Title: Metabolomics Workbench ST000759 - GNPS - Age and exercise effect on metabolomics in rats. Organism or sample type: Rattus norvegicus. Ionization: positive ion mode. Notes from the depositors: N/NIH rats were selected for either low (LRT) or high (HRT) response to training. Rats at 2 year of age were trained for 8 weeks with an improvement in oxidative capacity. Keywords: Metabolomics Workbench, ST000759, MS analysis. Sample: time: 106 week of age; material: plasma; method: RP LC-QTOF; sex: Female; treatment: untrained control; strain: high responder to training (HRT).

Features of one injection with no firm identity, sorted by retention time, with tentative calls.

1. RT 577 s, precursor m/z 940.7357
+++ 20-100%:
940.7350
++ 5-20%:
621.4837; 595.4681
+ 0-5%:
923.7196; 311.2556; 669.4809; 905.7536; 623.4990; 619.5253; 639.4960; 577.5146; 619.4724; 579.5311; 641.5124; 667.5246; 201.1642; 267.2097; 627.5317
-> Ion formula C61H98NO6+; adduct and structure open. A better scan would help confirm this.

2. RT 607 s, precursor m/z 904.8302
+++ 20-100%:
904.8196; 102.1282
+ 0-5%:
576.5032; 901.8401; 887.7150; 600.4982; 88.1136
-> Ion formula probably C57H110NO6+. A better scan would help confirm this. Confidence 0.84.

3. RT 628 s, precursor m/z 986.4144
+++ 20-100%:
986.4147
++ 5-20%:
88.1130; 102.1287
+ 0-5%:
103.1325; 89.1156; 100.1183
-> Low-mass fragments fit 102.1287 C6H16N+, 88.1130 C5H14N+.

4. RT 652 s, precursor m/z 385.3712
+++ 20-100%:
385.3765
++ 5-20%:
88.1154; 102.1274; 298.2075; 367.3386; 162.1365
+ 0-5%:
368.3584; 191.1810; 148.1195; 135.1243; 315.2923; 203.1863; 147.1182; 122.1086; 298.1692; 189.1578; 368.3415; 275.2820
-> Low-mass fragments fit 102.1274 C6H16N+.

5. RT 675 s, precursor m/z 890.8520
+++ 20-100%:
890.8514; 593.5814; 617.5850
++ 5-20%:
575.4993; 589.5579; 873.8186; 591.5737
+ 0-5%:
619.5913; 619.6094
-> Ion formula C57H112NO5+; adduct and structure open.

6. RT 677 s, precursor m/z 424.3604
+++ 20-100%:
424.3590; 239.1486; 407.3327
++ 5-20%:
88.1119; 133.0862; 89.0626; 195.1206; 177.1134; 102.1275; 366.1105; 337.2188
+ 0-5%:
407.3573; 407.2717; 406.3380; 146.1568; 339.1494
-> Low-mass fragments fit 102.1275 C6H16N+, 88.1119 C5H14N+.

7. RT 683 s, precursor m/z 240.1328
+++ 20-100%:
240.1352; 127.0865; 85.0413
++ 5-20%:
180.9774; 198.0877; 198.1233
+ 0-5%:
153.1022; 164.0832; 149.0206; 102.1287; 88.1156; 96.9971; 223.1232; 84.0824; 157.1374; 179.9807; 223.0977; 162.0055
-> Precursor loses C2H2O to 198.1233, C3H6 to 198.0877.

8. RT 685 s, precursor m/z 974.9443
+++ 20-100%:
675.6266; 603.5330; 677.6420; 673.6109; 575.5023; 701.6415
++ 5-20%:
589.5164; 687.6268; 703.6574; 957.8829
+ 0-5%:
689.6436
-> Ion formula probably C63H124NO5+.

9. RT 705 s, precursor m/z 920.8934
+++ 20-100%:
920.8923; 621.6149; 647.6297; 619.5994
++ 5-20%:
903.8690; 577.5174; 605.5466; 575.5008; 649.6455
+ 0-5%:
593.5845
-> Precursor loses NH3 to 903.8690. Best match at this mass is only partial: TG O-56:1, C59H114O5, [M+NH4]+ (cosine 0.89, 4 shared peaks).

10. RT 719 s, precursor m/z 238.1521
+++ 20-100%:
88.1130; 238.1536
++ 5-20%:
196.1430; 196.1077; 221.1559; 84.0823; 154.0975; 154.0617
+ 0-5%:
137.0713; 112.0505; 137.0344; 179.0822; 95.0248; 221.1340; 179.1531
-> Precursor loses C2H2O to 196.1430. Low-mass fragments fit 88.1130 C5H14N+.

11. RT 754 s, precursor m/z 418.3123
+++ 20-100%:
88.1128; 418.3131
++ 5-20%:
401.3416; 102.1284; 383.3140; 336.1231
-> Low-mass fragments fit 102.1284 C6H16N+, 88.1128 C5H14N+.

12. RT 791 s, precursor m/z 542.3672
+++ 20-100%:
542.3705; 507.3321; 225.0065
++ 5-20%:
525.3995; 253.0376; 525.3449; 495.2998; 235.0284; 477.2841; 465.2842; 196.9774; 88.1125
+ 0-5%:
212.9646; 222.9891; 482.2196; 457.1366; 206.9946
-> Precursor loses NH3 to 525.3449, H2O + NH3 to 507.3321. Low-mass fragments fit 88.1125 C5H14N+.

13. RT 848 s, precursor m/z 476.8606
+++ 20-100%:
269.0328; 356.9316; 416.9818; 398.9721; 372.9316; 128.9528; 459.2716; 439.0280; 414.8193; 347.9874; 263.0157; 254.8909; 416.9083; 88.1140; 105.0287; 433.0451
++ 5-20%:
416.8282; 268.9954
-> Reads as inorganic or metal-containing ion. Confidence 0.65.

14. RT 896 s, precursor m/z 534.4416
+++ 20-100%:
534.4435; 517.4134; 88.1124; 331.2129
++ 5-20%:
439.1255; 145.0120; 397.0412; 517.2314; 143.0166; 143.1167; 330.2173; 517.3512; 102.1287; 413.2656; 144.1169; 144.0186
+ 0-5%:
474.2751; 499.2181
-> Low-mass fragments fit 102.1287 C6H16N+, 88.1124 C5H14N+. Candidate ion formulas, none certain: C35H56N3O+ 0.17.

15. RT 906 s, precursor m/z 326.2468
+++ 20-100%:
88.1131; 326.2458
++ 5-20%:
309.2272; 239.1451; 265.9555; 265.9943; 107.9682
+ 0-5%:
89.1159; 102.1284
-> Low-mass fragments fit 88.1131 C5H14N+. Candidate ion formulas, none certain: C22H32NO+ 0.25.

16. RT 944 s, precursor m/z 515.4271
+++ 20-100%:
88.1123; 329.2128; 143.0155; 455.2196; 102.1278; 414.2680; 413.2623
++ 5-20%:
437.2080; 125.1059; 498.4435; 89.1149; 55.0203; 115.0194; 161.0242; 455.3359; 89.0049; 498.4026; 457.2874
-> Low-mass fragments fit 102.1278 C6H16N+, 88.1123 C5H14N+.

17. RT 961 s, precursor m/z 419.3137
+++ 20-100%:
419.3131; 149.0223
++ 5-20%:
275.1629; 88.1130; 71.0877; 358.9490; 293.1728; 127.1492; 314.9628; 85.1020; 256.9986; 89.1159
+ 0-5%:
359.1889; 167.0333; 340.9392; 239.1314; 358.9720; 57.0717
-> Ion formula C26H43O4+; adduct and structure open.

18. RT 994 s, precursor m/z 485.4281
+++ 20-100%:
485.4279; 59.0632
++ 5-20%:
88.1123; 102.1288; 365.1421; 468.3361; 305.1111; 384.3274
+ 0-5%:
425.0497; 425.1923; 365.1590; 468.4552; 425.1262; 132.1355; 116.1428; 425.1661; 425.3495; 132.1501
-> Low-mass fragments fit 116.1428 C7H18N+, 102.1288 C6H16N+, 88.1123 C5H14N+.

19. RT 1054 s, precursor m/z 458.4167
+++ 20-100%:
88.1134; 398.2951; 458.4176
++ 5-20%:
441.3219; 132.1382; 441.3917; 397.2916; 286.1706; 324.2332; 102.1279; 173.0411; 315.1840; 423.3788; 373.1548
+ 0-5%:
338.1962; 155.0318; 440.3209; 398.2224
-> Precursor loses NH3 to 441.3917. Low-mass fragments fit 132.1382 C7H18NO+, 102.1279 C6H16N+.

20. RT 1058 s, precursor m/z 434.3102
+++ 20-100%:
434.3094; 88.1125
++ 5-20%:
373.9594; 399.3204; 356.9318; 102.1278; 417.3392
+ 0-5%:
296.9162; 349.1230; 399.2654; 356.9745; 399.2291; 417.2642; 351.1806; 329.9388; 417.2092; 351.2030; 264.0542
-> Low-mass fragments fit 102.1278 C6H16N+, 88.1125 C5H14N+.

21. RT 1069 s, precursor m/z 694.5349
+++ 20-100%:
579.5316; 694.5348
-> Ion formula probably C37H77NO8P+.

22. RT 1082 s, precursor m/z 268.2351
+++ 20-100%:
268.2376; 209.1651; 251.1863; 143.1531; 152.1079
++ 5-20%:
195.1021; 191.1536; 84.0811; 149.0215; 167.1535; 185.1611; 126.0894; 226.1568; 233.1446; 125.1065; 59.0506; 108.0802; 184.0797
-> No annotation.

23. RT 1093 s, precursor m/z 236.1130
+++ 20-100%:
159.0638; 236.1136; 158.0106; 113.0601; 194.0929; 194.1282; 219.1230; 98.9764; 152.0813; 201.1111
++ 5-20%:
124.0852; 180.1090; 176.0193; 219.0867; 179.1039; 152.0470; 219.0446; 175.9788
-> Ion formula probably C9H18NO6+. This spectrum alone may not be enough to confirm it.
